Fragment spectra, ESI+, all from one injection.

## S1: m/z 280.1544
70.0647 / 1 [C4H8N+],
83.0485 / 1 [C5H7O+],
84.0802 / 1 [C5H10N+],
85.0279 / 1 [C4H5O2+],
98.0595 / 1 [C5H8NO+],
101.0592 / 1 [C5H9O2+],
111.0434 / 1 [C6H7O2+],
123.0788 / 1,
126.0543 / 1 [C6H8NO2+],
134.0960 / 1 [C9H12N+],
148.0751 / 1 [C9H10NO+],
162.0906 / 1 [C10H12NO+],
176.1061 / 1 [C11H14NO+],
178.0854 / 1 [C10H12NO2+],
190.0849 / 1,
192.1009 / 2 [C11H14NO2+ (loss of C4H8O2)],
194.1168 / 1 [C11H16NO2+ (loss of C4H6O2)],
206.0802 / 1 [C11H12NO3+ (loss of C4H10O)],
216.1009 / 2 [C13H14NO2+ (loss of C2H8O2)],
218.1165 / 1 [C13H16NO2+ (loss of C2H6O2)],
220.0958 / 1 [C12H14NO3+ (loss of C3H8O)],
220.1320 / 1 [C13H18NO2+ (loss of C2H4O2)],
220.9559 / 1,
234.0752 / 1,
234.1112 / 3 [C13H16NO3+ (loss of C2H6O)],
234.1475 / 2,
235.1062 / 1,
244.0958 / 1,
244.1322 / 1 [C15H18NO2+ (loss of 2 H2O)],
248.1122 / 1,
252.1218 / 1 [C13H18NO4+ (loss of C2H4)],
262.0699 / 1,
262.1061 / 5,
262.1425 / 4 [C15H20NO3+ (loss of H2O)],
263.1381 / 1,
280.1530 / 100 [C15H22NO4+ precursor]
ID: Composition C15H22NO4+; not identified further. tR 1.5 min.

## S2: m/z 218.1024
60.0442 / 16 [C2H6NO+],
69.0332 / 18 [C4H5O+],
72.0440 / 13 [C3H6NO+],
74.0597 / 19 [C3H8NO+],
81.0331 / 10 [C5H5O+],
83.0488 / 28 [C5H7O+],
84.0441 / 95 [C4H6NO+],
85.0281 / 9 [C4H5O2+],
86.0597 / 12 [C4H8NO+],
96.0441 / 33 [C5H6NO+],
97.0281 / 12 [C5H5O2+],
98.0597 / 39 [C5H8NO+],
99.0438 / 9 [C5H7O2+],
108.0441 / 9 [C6H6NO+],
111.0438 / 31 [C6H7O2+],
112.0754 / 12 [C6H10NO+],
113.0595 / 13 [C6H9O2+],
114.0547 / 11 [C5H8NO2+],
118.0496 / 13 [C4H8NO3+],
126.0547 / 99 [C6H8NO2+ (loss of C3H8O3)],
130.0650 / 27,
138.0548 / 74 [C7H8NO2+ (loss of C2H8O3)],
140.0704 / 23 [C7H10NO2+ (loss of C2H6O3)],
141.0545 / 9 [C7H9O3+ (loss of C2H7NO2)],
144.0654 / 15 [C6H10NO3+ (loss of C3H6O2)],
158.0600 / 100,
158.0811 / 26 [C7H12NO3+ (loss of C2H4O2)],
159.0677 / 56,
168.0654 / 16 [C8H10NO3+ (loss of CH6O2)],
172.1119 / 11,
176.0917 / 13 [C7H14NO4+ (loss of C2H2O)],
182.0811 / 13 [C9H12NO3+ (loss of 2 H2O)],
200.0916 / 14 [C9H14NO4+ (loss of H2O)],
200.1070 / 11,
205.0278 / 20,
218.1028 / 41 [C9H16NO5+ precursor]
ID: Composition C9H16NO5+; not identified further. Possibly formed in the source. tR 1.5 min.

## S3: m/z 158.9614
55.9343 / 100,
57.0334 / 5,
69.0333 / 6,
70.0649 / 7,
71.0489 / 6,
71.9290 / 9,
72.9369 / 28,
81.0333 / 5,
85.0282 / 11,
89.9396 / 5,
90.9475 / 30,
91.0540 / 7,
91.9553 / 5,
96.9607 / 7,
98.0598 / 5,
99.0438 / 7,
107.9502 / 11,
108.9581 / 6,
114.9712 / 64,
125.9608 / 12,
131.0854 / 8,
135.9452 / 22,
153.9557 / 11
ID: Reads as inorganic or metal-containing ion. tR 1.5 min.

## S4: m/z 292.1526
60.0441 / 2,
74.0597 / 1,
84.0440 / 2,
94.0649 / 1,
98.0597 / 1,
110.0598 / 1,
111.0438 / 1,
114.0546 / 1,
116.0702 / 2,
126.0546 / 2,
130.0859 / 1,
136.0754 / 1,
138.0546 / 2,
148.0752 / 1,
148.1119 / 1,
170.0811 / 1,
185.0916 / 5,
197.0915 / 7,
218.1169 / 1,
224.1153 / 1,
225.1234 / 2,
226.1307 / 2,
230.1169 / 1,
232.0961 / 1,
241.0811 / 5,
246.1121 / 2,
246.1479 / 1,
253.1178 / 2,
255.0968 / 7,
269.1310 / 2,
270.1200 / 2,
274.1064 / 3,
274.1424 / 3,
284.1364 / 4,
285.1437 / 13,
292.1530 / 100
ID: Neutral losses: H2O to 274.1424. Low-mass fragments fit 170.0811 C8H12NO3+, 148.1119 C10H14N+, 138.0546 C7H8NO2+, 136.0754 C8H10NO+, 130.0859 C6H12NO2+, 126.0546 C6H8NO2+, 116.0702 C5H10NO2+, 114.0546 C5H8NO2+, 111.0438 C6H7O2+, 110.0598 C6H8NO+, 98.0597 C5H8NO+, 94.0649 C6H8N+, 84.0440 C4H6NO+, 74.0597 C3H8NO+, 60.0441 C2H6NO+. tR 1.4 min.

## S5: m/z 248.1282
69.0331 / 26 [C4H5O+],
79.0536 / 23 [C6H7+],
91.0537 / 25 [C7H7+],
93.0693 / 23 [C7H9+],
95.0485 / 25 [C6H7O+],
97.0278 / 23 [C5H5O2+],
105.0694 / 28 [C8H9+],
109.0643 / 22 [C7H9O+],
111.0435 / 22 [C6H7O2+],
119.0850 / 22 [C9H11+],
120.0802 / 24 [C8H10N+],
147.0798 / 25 [C10H11O+],
161.0952 / 29 [C11H13O+ (loss of C3H5NO2)],
163.0857 / 33,
164.0937 / 29,
175.0746 / 25 [C11H11O2+ (loss of C3H7NO)],
176.1062 / 24 [C11H14NO+ (loss of C3H4O2)],
189.0646 / 24,
189.0901 / 33 [C12H13O2+ (loss of C2H5NO)],
190.0851 / 21 [C11H12NO2+ (loss of C3H6O)],
190.1219 / 26 [C12H16NO+ (loss of C2H2O2)],
203.0804 / 46,
203.1056 / 32 [C13H15O2+ (loss of CH3NO)],
203.1169 / 56,
204.1006 / 36 [C12H14NO2+ (loss of C2H4O)],
204.1373 / 69 [C13H18NO+ (loss of CO2)],
205.1325 / 34,
206.1280 / 21,
220.1320 / 66 [C13H18NO2+ (loss of CO)],
221.1275 / 22,
231.0753 / 32,
231.1004 / 26 [C14H15O3+ (loss of NH3)],
231.1117 / 100,
231.1480 / 27,
232.0957 / 30 [C13H14NO3+ (loss of CH4)],
232.1319 / 70
ID: Tentative composition C14H18NO3+. tR 1.5 min.

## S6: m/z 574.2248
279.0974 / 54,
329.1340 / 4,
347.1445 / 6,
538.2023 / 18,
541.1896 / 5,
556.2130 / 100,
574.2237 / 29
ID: Neutral losses: H2O to 556.2130, 2 H2O to 538.2023. Candidate ion formulas, none certain: C24H36N3O13+, score 0.33. tR 1.3 min.

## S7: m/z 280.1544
83.0487 / 1 [C5H7O+],
84.0440 / 1 [C4H6NO+],
101.0592 / 1 [C5H9O2+],
110.0596 / 1 [C6H8NO+],
111.0438 / 1 [C6H7O2+],
124.0753 / 1 [C7H10NO+],
126.0545 / 1 [C6H8NO2+],
127.0388 / 1 [C6H7O3+],
128.0702 / 1 [C6H10NO2+],
150.0908 / 1 [C9H12NO+],
152.0705 / 1 [C8H10NO2+],
162.0909 / 2 [C10H12NO+],
180.1012 / 1 [C10H14NO2+],
188.0702 / 1,
192.0647 / 1 [C10H10NO3+ (loss of C5H12O)],
192.1012 / 1 [C11H14NO2+ (loss of C4H8O2)],
206.0809 / 1 [C11H12NO3+ (loss of C4H10O)],
216.1014 / 1 [C13H14NO2+ (loss of C2H8O2)],
216.1377 / 1 [C14H18NO+ (loss of CH2O2 + H2O)],
218.1170 / 1 [C13H16NO2+ (loss of C2H6O2)],
220.0961 / 2 [C12H14NO3+ (loss of C3H8O)],
220.1325 / 1 [C13H18NO2+ (loss of C2H4O2)],
221.0916 / 1,
234.0751 / 1,
234.1119 / 2 [C13H16NO3+ (loss of C2H6O)],
234.1483 / 2 [C14H20NO2+ (loss of CH2O2)],
235.1069 / 1,
244.0959 / 1,
244.1326 / 1 [C15H18NO2+ (loss of 2 H2O)],
248.1123 / 1,
262.0700 / 1,
262.0912 / 1,
262.1066 / 4,
262.1431 / 3 [C15H20NO3+ (loss of H2O)],
263.1013 / 1,
280.1536 / 100 [C15H22NO4+ precursor]
ID: Composition C15H22NO4+; not identified further. tR 1.4 min.

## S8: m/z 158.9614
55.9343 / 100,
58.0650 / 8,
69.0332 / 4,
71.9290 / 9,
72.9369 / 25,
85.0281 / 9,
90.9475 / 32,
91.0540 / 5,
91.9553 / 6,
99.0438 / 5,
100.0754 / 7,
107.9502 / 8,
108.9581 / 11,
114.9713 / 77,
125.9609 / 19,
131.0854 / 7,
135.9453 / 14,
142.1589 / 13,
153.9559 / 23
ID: Reads as inorganic or metal-containing ion. tR 1.4 min.

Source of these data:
Acquired on: Orbitrap Fusion Lumos
Preparation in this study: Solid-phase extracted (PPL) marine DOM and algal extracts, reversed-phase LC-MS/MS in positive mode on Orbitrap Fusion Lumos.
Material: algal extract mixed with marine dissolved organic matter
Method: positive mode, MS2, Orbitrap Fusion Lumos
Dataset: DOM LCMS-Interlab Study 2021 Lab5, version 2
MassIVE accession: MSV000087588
